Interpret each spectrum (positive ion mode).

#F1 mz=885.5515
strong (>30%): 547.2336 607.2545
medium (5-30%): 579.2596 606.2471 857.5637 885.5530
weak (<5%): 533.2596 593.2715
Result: [M+H]+ of C55H72N4O6; a weak lead is Pheophytin-b, C=Cc1c(C)c2cc3nc(c4c5[nH]c(cc6nc(cc1[nH]2)C(C=O)=C6CC)c(C)c5C(=O)C4C(=O)OC)C(CCC(=O)OCC=C(C)CCCC(C)CCCC(C)CCCC(C)C)C3C or something close to it. Likely class: Tetrapyrroles and derivatives. Observed at 504 s.
Structure candidates for C55H72N4O6 [M+H]+, most likely first: Pheophytin-b, C=Cc1c(C)c2cc3nc(c4c5[nH]c(cc6nc(cc1[nH]2)C(C=O)=C6CC)c(C)c5C(=O)C4C(=O)OC)C(CCC(=O)OCC=C(C)CCCC(C)CCCC(C)CCCC(C)C)C3C 0.67 | none of these 0.33
Annotated peaks: m/z 547.2336 C33H31N4O4+ | m/z 579.2596 C34H35N4O5+ | m/z 606.2471 C35H34N4O6+• | m/z 607.2545 C35H35N4O6+ | m/z 885.5530 C55H73N4O6+ (precursor)

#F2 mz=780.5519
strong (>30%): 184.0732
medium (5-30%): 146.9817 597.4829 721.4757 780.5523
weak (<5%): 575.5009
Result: Best ion formula, uncertain: C42H80NNaO8P+. Likely class: Glycerophospholipids. Observed at 504 s.
Annotated peaks: m/z 146.9817 C2H5NaO4P+ | m/z 721.4757 C39H71NaO8P+ loss of C3H9N | m/z 780.5523 C42H80NNaO8P+ (precursor)

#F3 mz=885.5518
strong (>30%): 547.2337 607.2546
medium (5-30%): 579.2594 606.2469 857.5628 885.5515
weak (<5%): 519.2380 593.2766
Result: [M+H]+ of C55H72N4O6; a weak lead is Pheophytin-b, C=Cc1c(C)c2cc3nc(c4c5[nH]c(cc6nc(cc1[nH]2)C(C=O)=C6CC)c(C)c5C(=O)C4C(=O)OC)C(CCC(=O)OCC=C(C)CCCC(C)CCCC(C)CCCC(C)C)C3C or something close to it. Likely class: Tetrapyrroles and derivatives. Observed at 505 s.
Structure candidates for C55H72N4O6 [M+H]+, most likely first: Pheophytin-b, C=Cc1c(C)c2cc3nc(c4c5[nH]c(cc6nc(cc1[nH]2)C(C=O)=C6CC)c(C)c5C(=O)C4C(=O)OC)C(CCC(=O)OCC=C(C)CCCC(C)CCCC(C)CCCC(C)C)C3C 0.67 | none of these 0.33
Annotated peaks: m/z 547.2337 C33H31N4O4+ | m/z 579.2594 C34H35N4O5+ | m/z 606.2469 C35H34N4O6+• | m/z 607.2546 C35H35N4O6+ | m/z 857.5628 C54H73N4O5+ loss of CO | m/z 885.5515 C55H73N4O6+ (precursor)

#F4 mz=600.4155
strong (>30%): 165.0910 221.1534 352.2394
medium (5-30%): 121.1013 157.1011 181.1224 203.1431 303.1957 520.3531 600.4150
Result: Best ion formula, uncertain: C40H55O4+. What was isolated is the M+1 isotope of that ion. Observed at 506 s.

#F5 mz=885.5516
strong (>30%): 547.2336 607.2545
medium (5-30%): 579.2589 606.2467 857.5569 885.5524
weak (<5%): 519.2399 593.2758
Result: [M+H]+ of C55H72N4O6; a weak lead is Pheophytin-b, C=Cc1c(C)c2cc3nc(c4c5[nH]c(cc6nc(cc1[nH]2)C(C=O)=C6CC)c(C)c5C(=O)C4C(=O)OC)C(CCC(=O)OCC=C(C)CCCC(C)CCCC(C)CCCC(C)C)C3C or something close to it. Likely class: Tetrapyrroles and derivatives. Observed at 506 s.
Structure candidates for C55H72N4O6 [M+H]+, most likely first: Pheophytin-b, C=Cc1c(C)c2cc3nc(c4c5[nH]c(cc6nc(cc1[nH]2)C(C=O)=C6CC)c(C)c5C(=O)C4C(=O)OC)C(CCC(=O)OCC=C(C)CCCC(C)CCCC(C)CCCC(C)C)C3C 0.67 | none of these 0.33
Annotated peaks: m/z 547.2336 C33H31N4O4+ | m/z 579.2589 C34H35N4O5+ | m/z 606.2467 C35H34N4O6+• | m/z 607.2545 C35H35N4O6+ | m/z 857.5569 C54H73N4O5+ loss of CO | m/z 885.5524 C55H73N4O6+ (precursor)

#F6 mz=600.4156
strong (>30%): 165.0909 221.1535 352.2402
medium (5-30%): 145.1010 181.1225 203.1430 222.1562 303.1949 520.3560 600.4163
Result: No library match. Formula: undetermined. Small ions: 145.1010 C11H13+. Observed at 507 s.

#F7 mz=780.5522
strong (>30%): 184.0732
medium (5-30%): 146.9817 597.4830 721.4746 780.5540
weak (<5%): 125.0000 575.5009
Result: Best ion formula, uncertain: C42H80NNaO8P+. Likely class: Glycerophospholipids. Observed at 507 s.
Annotated peaks: m/z 146.9817 C2H5NaO4P+ | m/z 780.5540 C42H80NNaO8P+ (precursor)

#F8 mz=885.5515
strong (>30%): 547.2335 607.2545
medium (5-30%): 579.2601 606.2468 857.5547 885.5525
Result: [M+H]+ of C55H72N4O6; a weak lead is Pheophytin-b, C=Cc1c(C)c2cc3nc(c4c5[nH]c(cc6nc(cc1[nH]2)C(C=O)=C6CC)c(C)c5C(=O)C4C(=O)OC)C(CCC(=O)OCC=C(C)CCCC(C)CCCC(C)CCCC(C)C)C3C or something close to it. Likely class: Tetrapyrroles and derivatives. Observed at 508 s.
Structure candidates for C55H72N4O6 [M+H]+, most likely first: Pheophytin-b, C=Cc1c(C)c2cc3nc(c4c5[nH]c(cc6nc(cc1[nH]2)C(C=O)=C6CC)c(C)c5C(=O)C4C(=O)OC)C(CCC(=O)OCC=C(C)CCCC(C)CCCC(C)CCCC(C)C)C3C 0.67 | none of these 0.33
Annotated peaks: m/z 547.2335 C33H31N4O4+ | m/z 579.2601 C34H35N4O5+ | m/z 606.2468 C35H34N4O6+• | m/z 607.2545 C35H35N4O6+ | m/z 857.5547 C54H73N4O5+ loss of CO | m/z 885.5525 C55H73N4O6+ (precursor)

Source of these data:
Organism or sample type: Goeppertia zebrina
Instrument: Orbitrap Fusion
Material: leaf
Setting: botanical garden, adult live plants
Project: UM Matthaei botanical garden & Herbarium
Keywords: Plant peptides
Accession: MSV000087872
